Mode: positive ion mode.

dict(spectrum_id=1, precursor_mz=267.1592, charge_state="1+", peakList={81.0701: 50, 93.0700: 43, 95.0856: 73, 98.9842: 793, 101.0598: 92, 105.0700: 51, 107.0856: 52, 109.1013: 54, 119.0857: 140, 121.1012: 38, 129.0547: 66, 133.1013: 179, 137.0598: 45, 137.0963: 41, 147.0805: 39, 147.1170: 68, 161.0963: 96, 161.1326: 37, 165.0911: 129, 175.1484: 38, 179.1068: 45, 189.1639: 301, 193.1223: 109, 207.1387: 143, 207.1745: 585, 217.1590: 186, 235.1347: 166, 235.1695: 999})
Likely formula C15H22O4 ([M+H]+, ion C15H23O4+). RT 617 s.

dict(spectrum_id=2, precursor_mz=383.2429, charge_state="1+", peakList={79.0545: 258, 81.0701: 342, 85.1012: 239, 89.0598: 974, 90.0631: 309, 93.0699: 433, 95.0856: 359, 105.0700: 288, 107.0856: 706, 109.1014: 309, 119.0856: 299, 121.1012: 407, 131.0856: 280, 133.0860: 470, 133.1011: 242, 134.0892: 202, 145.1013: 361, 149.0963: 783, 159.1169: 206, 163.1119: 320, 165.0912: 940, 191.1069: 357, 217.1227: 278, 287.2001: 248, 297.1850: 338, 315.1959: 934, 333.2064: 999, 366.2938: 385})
Likely formula C21H34O6 ([M+H]+, ion C21H35O6+). RT 607 s.
Peak formulas, by exact mass: 79.0545 C6H7+; 81.0701 C6H9+; 85.1012 C6H13+; 93.0699 C7H9+; 95.0856 C7H11+; 105.0700 C8H9+; 107.0856 C8H11+; 109.1014 C8H13+; 119.0856 C9H11+; 121.1012 C9H13+; 131.0856 C10H11+; 133.1011 C10H13+; 145.1013 C11H13+; 149.0963 C10H13O+; 159.1169 C12H15+; 163.1119 C11H15O+; 165.0912 C10H13O2+; 191.1069 C12H15O2+; 287.2001 C19H27O2+ loss of C2H8O4; 297.1850 C20H25O2+ loss of CH10O4; 315.1959 C20H27O3+ loss of CH8O3; 333.2064 C20H29O4+ loss of CH6O2

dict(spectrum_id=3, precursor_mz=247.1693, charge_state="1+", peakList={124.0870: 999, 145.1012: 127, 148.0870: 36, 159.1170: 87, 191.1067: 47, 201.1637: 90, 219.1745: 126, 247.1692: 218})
Composition C16H23O2+; not identified further. This scan alone may not settle the call. RT 632 s.

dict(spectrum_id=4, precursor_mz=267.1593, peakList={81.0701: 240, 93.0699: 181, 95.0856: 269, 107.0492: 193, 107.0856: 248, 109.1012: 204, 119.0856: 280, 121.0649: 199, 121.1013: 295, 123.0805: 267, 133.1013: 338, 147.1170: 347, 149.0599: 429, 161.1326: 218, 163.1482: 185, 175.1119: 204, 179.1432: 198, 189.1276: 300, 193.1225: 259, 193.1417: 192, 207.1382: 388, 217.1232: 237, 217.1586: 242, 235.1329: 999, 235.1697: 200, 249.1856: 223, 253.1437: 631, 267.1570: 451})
Likely formula C15H22O4 ([M+H]+, ion C15H23O4+). RT 595 s.
Peak formulas, by exact mass: 81.0701 C6H9+; 93.0699 C7H9+; 95.0856 C7H11+; 107.0492 C7H7O+; 107.0856 C8H11+; 109.1012 C8H13+; 119.0856 C9H11+; 121.0649 C8H9O+; 121.1013 C9H13+; 123.0805 C8H11O+; 133.1013 C10H13+; 147.1170 C11H15+; 149.0599 C9H9O2+; 161.1326 C12H17+; 163.1482 C12H19+; 175.1119 C12H15O+ loss of C3H8O3; 179.1432 C12H19O+ loss of C3H4O3; 189.1276 C13H17O+ loss of C2H6O3; 193.1225 C12H17O2+ loss of C3H6O2; 207.1382 C13H19O2+ loss of C2H4O2; 217.1232 C14H17O2+ loss of CH6O2; 235.1329 C14H19O3+ loss of CH4O; 253.1437 C14H21O4+ loss of CH2; 267.1570 C15H23O4+ (precursor)

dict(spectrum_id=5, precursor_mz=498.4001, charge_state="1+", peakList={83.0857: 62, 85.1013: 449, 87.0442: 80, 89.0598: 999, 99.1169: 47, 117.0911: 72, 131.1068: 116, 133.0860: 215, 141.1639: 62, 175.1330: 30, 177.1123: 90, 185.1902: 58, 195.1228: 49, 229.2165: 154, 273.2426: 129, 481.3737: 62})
[M+NH4]+ of C25H52O8; a weak lead is CCCCCCCCCCCOCCOCCOCCOCCOCCOCCOCCO or something close to it. Likely class: Organooxygen compounds. RT 637 s.
Peak formulas, by exact mass: 83.0857 C6H11+; 85.1013 C6H13+; 87.0442 C4H7O2+; 89.0598 C4H9O2+; 99.1169 C7H15+; 117.0911 C6H13O2+; 131.1068 C7H15O2+; 133.0860 C6H13O3+; 141.1639 C10H21+; 177.1123 C8H17O4+; 185.1902 C12H25O+; 195.1228 C8H19O5+; 229.2165 C14H29O2+; 273.2426 C16H33O3+; 481.3737 C25H53O8+ loss of NH3

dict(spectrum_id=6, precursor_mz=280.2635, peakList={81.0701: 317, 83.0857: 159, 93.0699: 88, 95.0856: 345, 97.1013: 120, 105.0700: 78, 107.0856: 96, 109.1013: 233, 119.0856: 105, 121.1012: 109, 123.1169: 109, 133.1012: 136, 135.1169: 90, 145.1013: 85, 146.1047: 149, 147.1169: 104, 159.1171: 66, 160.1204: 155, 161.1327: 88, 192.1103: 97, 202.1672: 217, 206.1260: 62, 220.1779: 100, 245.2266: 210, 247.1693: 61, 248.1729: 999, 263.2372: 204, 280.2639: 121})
Composition C18H34NO+; not identified further. Likely class: Fatty Acyls. This scan alone may not settle the call. RT 634 s.
Peak formulas, by exact mass: 81.0701 C6H9+; 83.0857 C6H11+; 93.0699 C7H9+; 95.0856 C7H11+; 97.1013 C7H13+; 105.0700 C8H9+; 107.0856 C8H11+; 109.1013 C8H13+; 119.0856 C9H11+; 121.1012 C9H13+; 123.1169 C9H15+; 133.1012 C10H13+; 135.1169 C10H15+; 145.1013 C11H13+; 147.1169 C11H15+; 245.2266 C18H29+ loss of H2O + NH3; 263.2372 C18H31O+ loss of NH3; 280.2639 C18H34NO+ (precursor)

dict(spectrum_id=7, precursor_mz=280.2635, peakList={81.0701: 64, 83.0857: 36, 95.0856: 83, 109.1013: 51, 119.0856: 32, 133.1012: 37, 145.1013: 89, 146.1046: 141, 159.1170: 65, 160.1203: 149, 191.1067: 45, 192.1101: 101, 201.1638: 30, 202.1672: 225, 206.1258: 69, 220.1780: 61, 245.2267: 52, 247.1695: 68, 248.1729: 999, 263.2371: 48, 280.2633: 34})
Composition C18H34NO+; not identified further. This scan alone may not settle the call. Much of the strong signal is not assigned to this ion. RT 629 s.

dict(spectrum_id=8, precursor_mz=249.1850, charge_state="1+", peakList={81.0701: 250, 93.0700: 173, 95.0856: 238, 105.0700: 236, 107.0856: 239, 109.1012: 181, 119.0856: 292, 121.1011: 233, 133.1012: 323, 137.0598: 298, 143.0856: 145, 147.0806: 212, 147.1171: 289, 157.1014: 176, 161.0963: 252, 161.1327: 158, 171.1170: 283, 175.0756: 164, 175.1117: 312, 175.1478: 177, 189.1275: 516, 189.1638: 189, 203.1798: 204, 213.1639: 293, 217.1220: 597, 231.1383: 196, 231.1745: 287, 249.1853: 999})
Composition C16H25O2+; not identified further. RT 607 s.
Peak formulas, by exact mass: 81.0701 C6H9+; 93.0700 C7H9+; 95.0856 C7H11+; 105.0700 C8H9+; 107.0856 C8H11+; 109.1012 C8H13+; 119.0856 C9H11+; 121.1011 C9H13+; 133.1012 C10H13+; 137.0598 C8H9O2+; 147.0806 C10H11O+; 147.1171 C11H15+; 161.0963 C11H13O+ loss of C5H12O; 161.1327 C12H17+ loss of C4H8O2; 171.1170 C13H15+ loss of C3H10O2; 175.1117 C12H15O+ loss of C4H10O; 175.1478 C13H19+ loss of C3H6O2; 189.1275 C13H17O+ loss of C3H8O; 189.1638 C14H21+ loss of C2H4O2; 203.1798 C15H23+ loss of CH2O2; 213.1639 C16H21+ loss of 2 H2O; 231.1745 C16H23O+ loss of H2O; 249.1853 C16H25O2+ (precursor)

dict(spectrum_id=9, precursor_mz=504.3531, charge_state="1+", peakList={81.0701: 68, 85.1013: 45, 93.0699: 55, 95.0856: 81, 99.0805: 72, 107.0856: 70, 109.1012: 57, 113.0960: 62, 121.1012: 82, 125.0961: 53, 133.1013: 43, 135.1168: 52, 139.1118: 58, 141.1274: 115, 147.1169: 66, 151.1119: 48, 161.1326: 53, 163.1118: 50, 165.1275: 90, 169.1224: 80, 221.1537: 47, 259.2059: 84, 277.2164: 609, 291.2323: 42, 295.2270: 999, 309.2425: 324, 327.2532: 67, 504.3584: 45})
Likely formula C26H46O8 ([M+NH4]+, ion C26H50NO8+). RT 636 s.
Peak formulas, by exact mass: 81.0701 C6H9+; 85.1013 C6H13+; 93.0699 C7H9+; 95.0856 C7H11+; 99.0805 C6H11O+; 107.0856 C8H11+; 109.1012 C8H13+; 113.0960 C7H13O+; 121.1012 C9H13+; 125.0961 C8H13O+; 133.1013 C10H13+; 135.1168 C10H15+; 139.1118 C9H15O+; 141.1274 C9H17O+; 147.1169 C11H15+; 151.1119 C10H15O+; 161.1326 C12H17+; 163.1118 C11H15O+; 165.1275 C11H17O+; 169.1224 C10H17O2+; 221.1537 C14H21O2+; 259.2059 C18H27O+; 277.2164 C18H29O2+; 295.2270 C18H31O3+; 309.2425 C19H33O3+; 327.2532 C19H35O4+; 504.3584 C26H50NO8+ (precursor)

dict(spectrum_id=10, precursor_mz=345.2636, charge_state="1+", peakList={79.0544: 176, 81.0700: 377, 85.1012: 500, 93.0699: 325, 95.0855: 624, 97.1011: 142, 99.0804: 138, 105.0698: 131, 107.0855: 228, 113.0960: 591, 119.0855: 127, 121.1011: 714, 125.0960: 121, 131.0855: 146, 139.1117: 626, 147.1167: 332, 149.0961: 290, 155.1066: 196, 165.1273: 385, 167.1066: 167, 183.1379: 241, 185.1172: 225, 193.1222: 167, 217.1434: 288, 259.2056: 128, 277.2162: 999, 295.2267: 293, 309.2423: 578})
A weak lead: FA 18:1;O3 methyl ester, C19H36O5, [M+H]+. RT 609 s.
Peak formulas, by exact mass: 79.0544 C6H7+; 81.0700 C6H9+; 85.1012 C6H13+; 93.0699 C7H9+; 95.0855 C7H11+; 97.1011 C7H13+; 99.0804 C6H11O+; 105.0698 C8H9+; 107.0855 C8H11+; 113.0960 C7H13O+; 119.0855 C9H11+; 121.1011 C9H13+; 125.0960 C8H13O+; 131.0855 C10H11+; 139.1117 C9H15O+; 147.1167 C11H15+; 149.0961 C10H13O+; 155.1066 C9H15O2+; 165.1273 C11H17O+; 167.1066 C10H15O2+; 183.1379 C11H19O2+; 185.1172 C10H17O3+; 217.1434 C11H21O4+; 259.2056 C18H27O+ loss of CH10O4; 277.2162 C18H29O2+ loss of CH8O3; 295.2267 C18H31O3+ loss of CH6O2; 309.2423 C19H33O3+ loss of 2 H2O

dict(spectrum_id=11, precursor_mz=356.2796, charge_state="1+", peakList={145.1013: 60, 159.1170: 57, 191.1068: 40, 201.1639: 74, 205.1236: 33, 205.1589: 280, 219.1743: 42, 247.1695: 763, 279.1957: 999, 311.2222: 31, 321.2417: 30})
Ion formula probably C20H38NO4+. RT 616 s.

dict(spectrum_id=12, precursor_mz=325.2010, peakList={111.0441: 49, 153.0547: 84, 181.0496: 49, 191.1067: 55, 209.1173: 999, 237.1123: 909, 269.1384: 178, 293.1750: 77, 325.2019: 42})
Likely formula C18H28O5 ([M+H]+, ion C18H29O5+). RT 611 s.
Peak formulas, by exact mass: 111.0441 C6H7O2+; 153.0547 C8H9O3+; 181.0496 C9H9O4+; 191.1067 C12H15O2+; 209.1173 C12H17O3+; 237.1123 C13H17O4+ loss of C5H12O; 269.1384 C14H21O5+ loss of C4H8; 293.1750 C17H25O4+ loss of CH4O; 325.2019 C18H29O5+ (precursor)

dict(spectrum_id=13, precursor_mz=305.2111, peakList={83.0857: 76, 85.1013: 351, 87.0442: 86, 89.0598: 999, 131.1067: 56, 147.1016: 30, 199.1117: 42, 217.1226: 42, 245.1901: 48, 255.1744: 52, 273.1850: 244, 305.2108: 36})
Likely formula C19H28O3 ([M+H]+, ion C19H29O3+). RT 640 s.
Peak formulas, by exact mass: 83.0857 C6H11+; 85.1013 C6H13+; 87.0442 C4H7O2+; 131.1067 C7H15O2+; 217.1226 C14H17O2+ loss of C5H12O; 245.1901 C17H25O+ loss of C2H4O2; 255.1744 C18H23O+ loss of CH6O2; 273.1850 C18H25O2+ loss of CH4O; 305.2108 C19H29O3+ (precursor)

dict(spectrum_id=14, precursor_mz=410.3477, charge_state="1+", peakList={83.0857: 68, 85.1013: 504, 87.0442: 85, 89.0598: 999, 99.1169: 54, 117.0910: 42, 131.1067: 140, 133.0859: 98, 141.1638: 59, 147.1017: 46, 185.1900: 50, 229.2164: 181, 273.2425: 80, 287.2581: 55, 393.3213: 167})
[M+NH4]+ of C21H44O6; a weak lead is 2-[2-[2-[2-(2-undecoxyethoxy)ethoxy]ethoxy]ethoxy]ethanol, CCCCCCCCCCCOCCOCCOCCOCCOCCO or something close to it. Likely class: Organooxygen compounds. RT 639 s.
Peak formulas, by exact mass: 83.0857 C6H11+; 85.1013 C6H13+; 87.0442 C4H7O2+; 99.1169 C7H15+; 117.0910 C6H13O2+; 131.1067 C7H15O2+; 141.1638 C10H21+; 147.1017 C7H15O3+; 185.1900 C12H25O+; 393.3213 C21H45O6+ loss of NH3

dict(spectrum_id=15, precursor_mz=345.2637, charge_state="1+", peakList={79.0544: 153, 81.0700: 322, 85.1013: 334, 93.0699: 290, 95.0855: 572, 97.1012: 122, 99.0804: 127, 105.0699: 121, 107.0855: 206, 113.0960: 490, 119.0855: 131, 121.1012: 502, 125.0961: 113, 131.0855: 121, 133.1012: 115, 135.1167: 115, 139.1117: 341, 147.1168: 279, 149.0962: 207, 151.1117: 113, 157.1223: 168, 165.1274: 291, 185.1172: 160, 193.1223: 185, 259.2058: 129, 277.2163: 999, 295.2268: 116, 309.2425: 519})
A weak lead: FA 18:1;O3 methyl ester, C19H36O5, [M+H]+. RT 599 s.
Peak formulas, by exact mass: 79.0544 C6H7+; 81.0700 C6H9+; 85.1013 C6H13+; 93.0699 C7H9+; 95.0855 C7H11+; 97.1012 C7H13+; 99.0804 C6H11O+; 105.0699 C8H9+; 107.0855 C8H11+; 113.0960 C7H13O+; 119.0855 C9H11+; 121.1012 C9H13+; 125.0961 C8H13O+; 131.0855 C10H11+; 133.1012 C10H13+; 135.1167 C10H15+; 139.1117 C9H15O+; 147.1168 C11H15+; 149.0962 C10H13O+; 151.1117 C10H15O+; 157.1223 C9H17O2+; 165.1274 C11H17O+; 185.1172 C10H17O3+; 259.2058 C18H27O+ loss of CH10O4; 277.2163 C18H29O2+ loss of CH8O3; 295.2268 C18H31O3+ loss of CH6O2; 309.2425 C19H33O3+ loss of 2 H2O

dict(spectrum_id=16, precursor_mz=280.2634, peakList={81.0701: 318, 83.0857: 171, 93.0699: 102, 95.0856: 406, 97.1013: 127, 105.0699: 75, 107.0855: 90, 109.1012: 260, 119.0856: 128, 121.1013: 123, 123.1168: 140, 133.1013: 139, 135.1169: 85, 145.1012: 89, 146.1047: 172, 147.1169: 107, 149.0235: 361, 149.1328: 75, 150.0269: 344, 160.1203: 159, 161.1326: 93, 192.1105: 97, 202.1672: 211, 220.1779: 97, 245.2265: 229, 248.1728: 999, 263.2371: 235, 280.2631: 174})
Composition C18H34NO+; not identified further. RT 641 s.
Peak formulas, by exact mass: 81.0701 C6H9+; 83.0857 C6H11+; 93.0699 C7H9+; 95.0856 C7H11+; 97.1013 C7H13+; 105.0699 C8H9+; 107.0855 C8H11+; 109.1012 C8H13+; 119.0856 C9H11+; 121.1013 C9H13+; 123.1168 C9H15+; 133.1013 C10H13+; 135.1169 C10H15+; 145.1012 C11H13+; 147.1169 C11H15+; 149.1328 C11H17+; 245.2265 C18H29+ loss of H2O + NH3; 263.2371 C18H31O+ loss of NH3; 280.2631 C18H34NO+ (precursor)

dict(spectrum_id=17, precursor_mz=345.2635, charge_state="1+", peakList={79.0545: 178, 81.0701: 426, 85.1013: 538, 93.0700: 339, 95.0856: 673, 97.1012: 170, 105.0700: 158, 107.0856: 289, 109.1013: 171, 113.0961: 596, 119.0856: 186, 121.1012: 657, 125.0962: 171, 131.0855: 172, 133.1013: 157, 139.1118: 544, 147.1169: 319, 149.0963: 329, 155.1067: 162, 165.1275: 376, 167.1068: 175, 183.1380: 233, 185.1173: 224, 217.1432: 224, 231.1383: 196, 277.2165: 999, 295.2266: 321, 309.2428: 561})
A weak lead: FA 18:1;O3 methyl ester, C19H36O5, [M+H]+. RT 615 s.
Peak formulas, by exact mass: 79.0545 C6H7+; 81.0701 C6H9+; 85.1013 C6H13+; 93.0700 C7H9+; 95.0856 C7H11+; 97.1012 C7H13+; 105.0700 C8H9+; 107.0856 C8H11+; 109.1013 C8H13+; 113.0961 C7H13O+; 119.0856 C9H11+; 121.1012 C9H13+; 125.0962 C8H13O+; 131.0855 C10H11+; 133.1013 C10H13+; 139.1118 C9H15O+; 147.1169 C11H15+; 149.0963 C10H13O+; 155.1067 C9H15O2+; 165.1275 C11H17O+; 167.1068 C10H15O2+; 183.1380 C11H19O2+; 185.1173 C10H17O3+; 217.1432 C11H21O4+; 277.2165 C18H29O2+ loss of CH8O3; 295.2266 C18H31O3+ loss of CH6O2; 309.2428 C19H33O3+ loss of 2 H2O

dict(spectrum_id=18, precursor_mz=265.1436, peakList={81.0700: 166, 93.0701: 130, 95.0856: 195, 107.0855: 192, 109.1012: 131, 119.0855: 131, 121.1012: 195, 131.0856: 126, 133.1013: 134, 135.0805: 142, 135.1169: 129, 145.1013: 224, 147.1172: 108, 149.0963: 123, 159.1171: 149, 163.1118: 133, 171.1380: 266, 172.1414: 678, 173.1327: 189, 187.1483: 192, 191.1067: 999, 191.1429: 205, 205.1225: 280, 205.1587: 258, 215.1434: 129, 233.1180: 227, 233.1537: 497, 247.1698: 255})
Likely formula C15H20O4 ([M+H]+, ion C15H21O4+). RT 603 s.
Peak formulas, by exact mass: 81.0700 C6H9+; 93.0701 C7H9+; 95.0856 C7H11+; 107.0855 C8H11+; 109.1012 C8H13+; 119.0855 C9H11+; 121.1012 C9H13+; 131.0856 C10H11+; 133.1013 C10H13+; 135.0805 C9H11O+; 135.1169 C10H15+; 145.1013 C11H13+; 147.1172 C11H15+; 149.0963 C10H13O+; 159.1171 C12H15+; 163.1118 C11H15O+; 173.1327 C13H17+ loss of C2H4O4; 187.1483 C14H19+ loss of CH2O4; 191.1067 C12H15O2+ loss of C3H6O2; 191.1429 C13H19O+ loss of C2H2O3; 205.1225 C13H17O2+ loss of C2H4O2; 233.1180 C14H17O3+ loss of CH4O

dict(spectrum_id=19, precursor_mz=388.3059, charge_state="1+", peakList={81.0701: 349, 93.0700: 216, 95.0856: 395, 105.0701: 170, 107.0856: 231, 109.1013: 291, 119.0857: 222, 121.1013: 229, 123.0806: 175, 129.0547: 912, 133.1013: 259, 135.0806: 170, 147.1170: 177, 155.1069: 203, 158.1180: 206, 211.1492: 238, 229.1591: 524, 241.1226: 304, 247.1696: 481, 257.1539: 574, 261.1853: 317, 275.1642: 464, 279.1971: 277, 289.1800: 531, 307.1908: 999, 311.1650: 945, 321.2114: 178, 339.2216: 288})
Composition C21H42NO5+; not identified further. This scan alone may not settle the call. RT 635 s.
Peak formulas, by exact mass: 81.0701 C6H9+; 93.0700 C7H9+; 95.0856 C7H11+; 105.0701 C8H9+; 107.0856 C8H11+; 109.1013 C8H13+; 119.0857 C9H11+; 121.1013 C9H13+; 123.0806 C8H11O+; 129.0547 C6H9O3+; 133.1013 C10H13+; 135.0806 C9H11O+; 147.1170 C11H15+; 155.1069 C9H15O2+; 158.1180 C8H16NO2+; 211.1492 C16H19+

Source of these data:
Source given for the study: environmental samples
Mass spectrometer: Q Exactive
Study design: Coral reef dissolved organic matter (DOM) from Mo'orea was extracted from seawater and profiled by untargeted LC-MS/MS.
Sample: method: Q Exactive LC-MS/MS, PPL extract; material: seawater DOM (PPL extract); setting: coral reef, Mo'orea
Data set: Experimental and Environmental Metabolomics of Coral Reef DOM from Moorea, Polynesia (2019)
